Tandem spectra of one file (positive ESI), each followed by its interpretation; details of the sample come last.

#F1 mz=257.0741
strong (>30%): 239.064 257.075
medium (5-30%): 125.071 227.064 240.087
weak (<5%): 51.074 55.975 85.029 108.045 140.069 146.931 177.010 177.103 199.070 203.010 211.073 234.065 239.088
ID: Tentatively Ethylenediaminetriacetic acid, O=C(O)CNCCN(CC(=O)O)CC(=O)O (C8H14N2O6, [M+Na]+). Likely class: Carboxylic acids and derivatives. Another ion of the same compound would help confirm this. (p = 0.66). tR 29 s.
Peak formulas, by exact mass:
- 257.075 precursor
- 239.064 C8H12N2NaO5+ (loss of H2O)
- 199.070 C6H12N2NaO4+ (loss of C2H2O2)
- 140.069 C5H11NNaO2+
- 125.071 C6H9N2O+
- 108.045 C6H6NO+
- 85.029 C4H5O2+

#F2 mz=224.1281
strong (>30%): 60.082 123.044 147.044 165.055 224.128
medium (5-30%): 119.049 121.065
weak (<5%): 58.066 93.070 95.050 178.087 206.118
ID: [M]+ of C12H18NO3, probably tyrosine betaine, C[N+](C)(C)C(Cc1ccc(O)cc1)C(=O)O. Likely class: Carboxylic acids and derivatives. (p = 0.75). tR 30 s.
Peak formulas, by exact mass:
- 224.128 precursor
- 165.055 C9H9O3+ (piece *C(Cc1ccc(O)cc1)C(=O)O)
- 147.044 C9H7O2+ (loss of C3H11NO)
- 123.044 C7H7O2+
- 121.065 C8H9O+
- 119.049 C8H7O+
- 95.050 C6H7O+ (piece *c1ccc(O)cc1)
- 93.070 C7H9+
- 60.082 C3H10N+ protonated trimethylamine
Structure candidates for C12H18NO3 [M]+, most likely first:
- tyrosine betaine, C[N+](C)(C)C(Cc1ccc(O)cc1)C(=O)O, p=0.75
- something else, p=0.25

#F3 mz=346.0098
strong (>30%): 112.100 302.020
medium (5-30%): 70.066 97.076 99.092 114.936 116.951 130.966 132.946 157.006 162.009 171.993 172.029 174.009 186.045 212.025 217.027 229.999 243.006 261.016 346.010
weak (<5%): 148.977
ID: Low-mass fragments fit 99.092 C5H11N2+, 97.076 C5H9N2+, 70.066 C4H8N+. Commonly read as 70.066 (proline immonium), though other structures fit. tR 31 s.

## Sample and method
Source: Homo sapiens
Acquired on: Q Exactive
Study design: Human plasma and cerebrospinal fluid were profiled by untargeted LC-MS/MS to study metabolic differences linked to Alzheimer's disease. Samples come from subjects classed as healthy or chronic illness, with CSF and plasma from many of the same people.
Material: blood plasma
Clinical group: healthy
Extract: methanol-water (4:1)
Method: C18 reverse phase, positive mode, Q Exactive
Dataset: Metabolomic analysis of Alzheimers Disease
Keywords: Alzheimer's, Plasma, CSF
